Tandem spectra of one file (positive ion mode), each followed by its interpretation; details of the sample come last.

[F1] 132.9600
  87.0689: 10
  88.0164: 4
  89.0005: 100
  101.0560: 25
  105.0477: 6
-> Reads as inorganic or metal-containing ion. This scan alone may not settle the call. RT 19.5 min.

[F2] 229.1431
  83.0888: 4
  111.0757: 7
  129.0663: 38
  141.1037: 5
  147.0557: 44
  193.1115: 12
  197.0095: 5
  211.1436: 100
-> Ion formula probably C12H21O4+. This scan alone may not settle the call. Some main peaks are unassigned, so the spectrum may be mixed. RT 19.5 min.

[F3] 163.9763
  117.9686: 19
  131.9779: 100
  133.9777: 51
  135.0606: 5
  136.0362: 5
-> Reads as inorganic or metal-containing ion. This scan alone may not settle the call. RT 19.5 min.

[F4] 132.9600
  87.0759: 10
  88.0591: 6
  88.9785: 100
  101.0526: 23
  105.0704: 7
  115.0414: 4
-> Reads as inorganic or metal-containing ion. This scan alone may not settle the call. RT 19.6 min.

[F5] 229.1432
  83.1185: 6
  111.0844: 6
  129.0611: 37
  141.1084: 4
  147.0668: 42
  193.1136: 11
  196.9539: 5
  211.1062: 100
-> Ion formula C12H21O4+; adduct and structure open. This scan alone may not settle the call. Some main peaks are unassigned, so the spectrum may be mixed. RT 19.6 min.

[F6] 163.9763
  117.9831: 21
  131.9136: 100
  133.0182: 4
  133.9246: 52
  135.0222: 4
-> Reads as inorganic or metal-containing ion. This scan alone may not settle the call. RT 19.6 min.

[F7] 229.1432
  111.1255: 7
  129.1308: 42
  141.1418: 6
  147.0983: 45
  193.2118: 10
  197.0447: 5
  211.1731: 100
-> Ion formula probably C12H21O4+. This scan alone may not settle the call. Some main peaks are unassigned, so the spectrum may be mixed. RT 19.6 min.

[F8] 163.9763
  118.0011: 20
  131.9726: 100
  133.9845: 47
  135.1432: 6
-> Reads as inorganic or metal-containing ion. This scan alone may not settle the call. RT 19.6 min.

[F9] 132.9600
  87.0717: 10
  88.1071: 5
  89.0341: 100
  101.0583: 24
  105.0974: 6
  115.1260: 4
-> Reads as inorganic or metal-containing ion. This scan alone may not settle the call. RT 19.6 min.

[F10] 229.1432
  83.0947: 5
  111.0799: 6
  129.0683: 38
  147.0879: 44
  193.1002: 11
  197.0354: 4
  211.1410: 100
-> Ion formula probably C12H21O4+. This scan alone may not settle the call. Some main peaks are unassigned, so the spectrum may be mixed. RT 19.6 min.

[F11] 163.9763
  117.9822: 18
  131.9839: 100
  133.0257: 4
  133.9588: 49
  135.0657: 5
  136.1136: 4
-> Reads as nickel adduct ion (NiC7H6O+). This scan alone may not settle the call. RT 19.6 min.

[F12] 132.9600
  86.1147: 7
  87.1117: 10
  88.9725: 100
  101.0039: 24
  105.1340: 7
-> Reads as inorganic or metal-containing ion. This scan alone may not settle the call. RT 19.6 min.

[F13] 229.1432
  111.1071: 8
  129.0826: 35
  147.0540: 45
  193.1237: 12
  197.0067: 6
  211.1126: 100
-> Ion formula probably C12H21O4+. This scan alone may not settle the call. Some main peaks are unassigned, so the spectrum may be mixed. RT 19.6 min.

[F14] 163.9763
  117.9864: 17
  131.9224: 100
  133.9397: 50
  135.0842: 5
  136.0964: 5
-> Reads as inorganic or metal-containing ion. This scan alone may not settle the call. RT 19.6 min.

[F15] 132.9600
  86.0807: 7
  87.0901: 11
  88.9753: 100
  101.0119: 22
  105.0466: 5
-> Reads as inorganic or metal-containing ion. This scan alone may not settle the call. RT 19.6 min.

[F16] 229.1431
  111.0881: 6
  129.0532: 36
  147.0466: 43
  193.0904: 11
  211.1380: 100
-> Ion formula probably C12H21O4+. This scan alone may not settle the call. Some main peaks are unassigned, so the spectrum may be mixed. RT 19.6 min.

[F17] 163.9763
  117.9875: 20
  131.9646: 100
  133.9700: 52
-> Reads as iron adduct ion (FeC3H8O4+). This scan alone may not settle the call. RT 19.6 min.

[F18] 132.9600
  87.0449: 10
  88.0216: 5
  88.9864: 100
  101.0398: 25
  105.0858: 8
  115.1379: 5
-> Reads as inorganic or metal-containing ion. This scan alone may not settle the call. RT 19.6 min.

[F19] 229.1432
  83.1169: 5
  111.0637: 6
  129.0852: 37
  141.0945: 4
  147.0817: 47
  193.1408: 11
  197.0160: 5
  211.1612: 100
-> Ion formula probably C12H21O4+. This scan alone may not settle the call. Some main peaks are unassigned, so the spectrum may be mixed. RT 19.6 min.

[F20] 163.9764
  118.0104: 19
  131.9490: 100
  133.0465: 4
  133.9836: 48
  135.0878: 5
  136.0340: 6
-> Reads as inorganic or metal-containing ion. This scan alone may not settle the call. RT 19.6 min.

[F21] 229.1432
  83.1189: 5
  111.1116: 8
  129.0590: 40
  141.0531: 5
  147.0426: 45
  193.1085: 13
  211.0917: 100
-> Ion formula probably C12H21O4+. This scan alone may not settle the call. Some main peaks are unassigned, so the spectrum may be mixed. RT 19.7 min.

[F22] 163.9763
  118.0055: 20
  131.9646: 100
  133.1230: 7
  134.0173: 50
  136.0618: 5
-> Reads as iron adduct ion (FeC3H8O4+). This scan alone may not settle the call. RT 19.7 min.

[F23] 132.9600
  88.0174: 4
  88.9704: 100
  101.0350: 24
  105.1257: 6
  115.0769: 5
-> Reads as inorganic or metal-containing ion. This scan alone may not settle the call. RT 19.7 min.

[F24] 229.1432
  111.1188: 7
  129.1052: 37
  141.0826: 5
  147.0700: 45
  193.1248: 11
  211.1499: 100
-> Ion formula probably C12H21O4+. This scan alone may not settle the call. Some main peaks are unassigned, so the spectrum may be mixed. RT 19.7 min.

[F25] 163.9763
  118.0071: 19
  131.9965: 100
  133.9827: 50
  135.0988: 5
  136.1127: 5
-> Reads as inorganic or metal-containing ion. This scan alone may not settle the call. RT 19.7 min.

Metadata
Organism: Homo sapiens
Acquired on: LTQ Orbitrap Velos (Thermo Scientific)
Material: maternal plasma
Dataset: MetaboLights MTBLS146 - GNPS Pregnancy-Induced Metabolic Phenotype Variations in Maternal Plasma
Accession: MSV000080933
